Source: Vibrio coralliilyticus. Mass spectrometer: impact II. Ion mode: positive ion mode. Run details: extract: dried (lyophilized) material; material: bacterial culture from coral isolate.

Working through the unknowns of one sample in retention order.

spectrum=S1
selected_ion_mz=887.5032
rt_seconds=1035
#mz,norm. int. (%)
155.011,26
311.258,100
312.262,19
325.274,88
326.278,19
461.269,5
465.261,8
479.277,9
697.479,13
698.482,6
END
Best ion formula, uncertain: C42H81O15P2+. (p = 0.58).
Ranked candidates for C42H80O15P2 [M+H]+: CCCCCCC=CCCCCCCCC(=O)OCC(O)COP(=O)(O)OCC(O)COP(=O)(O)OCC(O)COC(=O)CCCCCCCC=CCCCCCCC (in silico): 11% | something else: 89%
Assigned peaks: 155.011 = C3H8O5P+ | 311.258 = C19H35O3+ | 325.274 = C20H37O3+ | 461.269 = C30H37O4+ | 697.479 = C39H70O8P+

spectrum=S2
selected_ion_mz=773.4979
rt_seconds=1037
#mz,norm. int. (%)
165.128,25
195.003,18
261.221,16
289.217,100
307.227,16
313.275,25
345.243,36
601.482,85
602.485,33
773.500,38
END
Fragments with one fitting formula: 165.128 C11H17O+. No formula scored well. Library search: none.

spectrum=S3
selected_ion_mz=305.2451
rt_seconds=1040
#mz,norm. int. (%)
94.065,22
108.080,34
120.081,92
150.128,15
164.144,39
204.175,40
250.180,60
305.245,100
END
Fragments with one fitting formula: 94.065 C6H8N+. No formula scored well. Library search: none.

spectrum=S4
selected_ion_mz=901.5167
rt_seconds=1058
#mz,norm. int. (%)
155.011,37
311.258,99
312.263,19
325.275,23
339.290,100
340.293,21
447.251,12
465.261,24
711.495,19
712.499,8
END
Likely formula C43H82O15P2 ([M+H]+, ion C43H83O15P2+). Likely class: Glycerophospholipids. (p = 0.86).
Ranked candidates for C43H82O15P2 [M+H]+: CCCCCCC=CCCCCCCCC(=O)OCC(O)COP(=O)(O)OCC(O)COP(=O)(O)OCC(O)COC(=O)CCCCCCCC=CCCCCCCCC: 27% | something else: 73%
Assigned peaks: 155.011 = C3H8O5P+ | 311.258 = C19H35O3+ | 325.275 = C20H37O3+ | 339.290 = C21H39O3+ | 711.495 = C40H72O8P+

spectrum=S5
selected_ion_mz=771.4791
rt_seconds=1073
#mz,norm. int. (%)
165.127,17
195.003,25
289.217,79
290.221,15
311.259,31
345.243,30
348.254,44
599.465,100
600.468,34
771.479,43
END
No formula scored well. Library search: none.

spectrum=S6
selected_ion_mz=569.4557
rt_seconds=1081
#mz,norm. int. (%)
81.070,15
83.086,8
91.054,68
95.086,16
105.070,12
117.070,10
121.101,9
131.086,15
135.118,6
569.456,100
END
Best ion formula, uncertain: C35H62NaO4+. This ion alone may not settle the call. (p = 0.65).
Assigned peaks: 81.070 = C6H9+ | 83.086 = C6H11+ | 91.054 = C7H7+ | 95.086 = C7H11+ | 105.070 = C8H9+ | 117.070 = C9H9+ | 121.101 = C9H13+ | 131.086 = C10H11+ | 135.118 = C10H15+ | 569.456 = C35H62NaO4+ precursor

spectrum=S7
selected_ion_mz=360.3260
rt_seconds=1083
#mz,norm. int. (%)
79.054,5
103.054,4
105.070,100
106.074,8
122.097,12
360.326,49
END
Likely C16 0 N-Acyl 2-phenylethylamine, CCCCCCCCCCCCCCCC(=O)NCCc1ccccc1 or a close isomer (C24H41NO, [M+H]+). Likely class: Fatty Acyls. (p = 0.80).
Ranked candidates for C24H41NO [M+H]+: C16 0 N-Acyl 2-phenylethylamine, CCCCCCCCCCCCCCCC(=O)NCCc1ccccc1: 80% | something else: 20%
Assigned peaks: 79.054 = C6H7+ | 103.054 = C8H7+ | 105.070 = C8H9+ | 122.097 = C8H12N+ | 360.326 = C24H42NO+ precursor

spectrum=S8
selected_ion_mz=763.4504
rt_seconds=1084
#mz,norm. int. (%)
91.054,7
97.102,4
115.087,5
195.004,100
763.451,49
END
Likely formula C40H69O10P ([M+Na]+, ion C40H69NaO10P+). Likely class: Glycerophospholipids. (p = 0.81).
Assigned peaks: 91.054 = C7H7+ | 97.102 = C7H13+ | 195.004 = C3H9NaO6P+ | 763.451 = C40H69NaO10P+ precursor

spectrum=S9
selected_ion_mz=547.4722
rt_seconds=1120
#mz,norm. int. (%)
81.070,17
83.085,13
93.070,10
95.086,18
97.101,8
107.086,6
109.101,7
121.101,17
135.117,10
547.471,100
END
Best ion formula, uncertain: C35H63O4+.
Assigned peaks: 81.070 = C6H9+ | 83.085 = C6H11+ | 93.070 = C7H9+ | 95.086 = C7H11+ | 97.101 = C7H13+ | 107.086 = C8H11+ | 109.101 = C8H13+ | 121.101 = C9H13+ | 135.117 = C10H15+ | 547.471 = C35H63O4+ precursor

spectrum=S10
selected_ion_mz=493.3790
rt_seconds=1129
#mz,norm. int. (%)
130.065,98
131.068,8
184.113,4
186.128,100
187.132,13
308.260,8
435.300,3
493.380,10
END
Best ion formula, uncertain: C32H49N2O2+. (p = 0.59).
Assigned peaks: 130.065 = C9H8N+ | 186.128 = C13H16N+ | 308.260 = C19H34NO2+ | 493.380 = C32H49N2O2+ precursor

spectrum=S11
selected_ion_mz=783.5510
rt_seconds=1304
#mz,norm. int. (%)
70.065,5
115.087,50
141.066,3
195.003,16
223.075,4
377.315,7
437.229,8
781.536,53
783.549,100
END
Fragments with one fitting formula: 141.066 C6H9N2O2+, 115.087 C5H11N2O+, 70.065 C4H8N+. No formula scored well. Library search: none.
